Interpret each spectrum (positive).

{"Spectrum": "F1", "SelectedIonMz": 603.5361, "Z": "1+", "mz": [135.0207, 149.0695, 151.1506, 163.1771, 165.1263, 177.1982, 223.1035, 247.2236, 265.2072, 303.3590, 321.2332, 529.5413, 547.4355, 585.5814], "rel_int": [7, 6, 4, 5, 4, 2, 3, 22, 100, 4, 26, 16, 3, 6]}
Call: Best ion formula, uncertain: C39H71O4+. Some main peaks are unassigned, so the spectrum may be mixed. It comes off at 21.2 min.

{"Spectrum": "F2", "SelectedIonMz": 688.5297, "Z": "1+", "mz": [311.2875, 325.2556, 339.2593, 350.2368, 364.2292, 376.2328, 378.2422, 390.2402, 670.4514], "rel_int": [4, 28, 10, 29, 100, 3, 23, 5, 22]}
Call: The ion is C38H75NO7P+. A better scan would help confirm this. It comes off at 21.3 min.

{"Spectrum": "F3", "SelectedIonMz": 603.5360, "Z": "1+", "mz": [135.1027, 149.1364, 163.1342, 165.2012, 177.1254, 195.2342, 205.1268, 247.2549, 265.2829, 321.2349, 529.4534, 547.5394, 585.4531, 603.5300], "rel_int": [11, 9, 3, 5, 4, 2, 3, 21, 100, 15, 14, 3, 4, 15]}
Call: The ion is C39H71O4+. A better scan would help confirm this. Some main peaks are unassigned, so the spectrum may be mixed. It comes off at 21.4 min.

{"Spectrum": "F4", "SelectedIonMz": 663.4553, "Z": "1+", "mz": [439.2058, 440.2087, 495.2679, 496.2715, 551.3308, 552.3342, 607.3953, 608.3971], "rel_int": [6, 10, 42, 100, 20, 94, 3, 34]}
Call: [M+H]+ of C42H63O4P, probably Tris(2,4-di-tert-butylphenyl)phosphate, CC(C)(C)c1ccc(OP(=O)(Oc2ccc(C(C)(C)C)cc2C(C)(C)C)Oc2ccc(C(C)(C)C)cc2C(C)(C)C)c(C(C)(C)C)c1. It comes off at 21.4 min.

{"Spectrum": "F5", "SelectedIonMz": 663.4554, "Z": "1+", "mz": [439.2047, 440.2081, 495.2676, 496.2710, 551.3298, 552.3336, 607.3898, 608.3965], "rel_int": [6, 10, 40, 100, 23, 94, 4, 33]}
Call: [M+H]+ of C42H63O4P, probably Tris(2,4-di-tert-butylphenyl)phosphate, CC(C)(C)c1ccc(OP(=O)(Oc2ccc(C(C)(C)C)cc2C(C)(C)C)Oc2ccc(C(C)(C)C)cc2C(C)(C)C)c(C(C)(C)C)c1. It comes off at 21.5 min.

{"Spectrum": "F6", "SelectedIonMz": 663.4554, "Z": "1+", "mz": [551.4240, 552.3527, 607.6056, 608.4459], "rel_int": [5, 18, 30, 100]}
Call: The ion is C42H64O4P+. A better scan would help confirm this. Some main peaks are unassigned, so the spectrum may be mixed. It comes off at 21.5 min.

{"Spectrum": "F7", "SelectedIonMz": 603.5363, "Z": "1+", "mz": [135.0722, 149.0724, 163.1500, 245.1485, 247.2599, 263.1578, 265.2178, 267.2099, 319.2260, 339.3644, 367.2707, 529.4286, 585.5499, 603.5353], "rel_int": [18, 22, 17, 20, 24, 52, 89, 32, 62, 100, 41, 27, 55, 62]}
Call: Best ion formula, uncertain: C39H71O4+. It comes off at 21.6 min.

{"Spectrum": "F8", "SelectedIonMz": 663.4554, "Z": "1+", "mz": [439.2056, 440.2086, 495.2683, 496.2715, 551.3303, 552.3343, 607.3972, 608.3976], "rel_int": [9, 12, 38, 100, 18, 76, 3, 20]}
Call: [M+H]+ of C42H63O4P, probably Tris(2,4-di-tert-butylphenyl)phosphate, CC(C)(C)c1ccc(OP(=O)(Oc2ccc(C(C)(C)C)cc2C(C)(C)C)Oc2ccc(C(C)(C)C)cc2C(C)(C)C)c(C(C)(C)C)c1. It comes off at 21.7 min.

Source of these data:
Organism or sample type: Homo sapiens
Mass spectrometer: LTQ Orbitrap Velos
Time: 24 h
Strain: HEK293T-ACE2
Material: cells
Treatment: SARS-CoV-2 infection (USA-WA1/2020)
Title: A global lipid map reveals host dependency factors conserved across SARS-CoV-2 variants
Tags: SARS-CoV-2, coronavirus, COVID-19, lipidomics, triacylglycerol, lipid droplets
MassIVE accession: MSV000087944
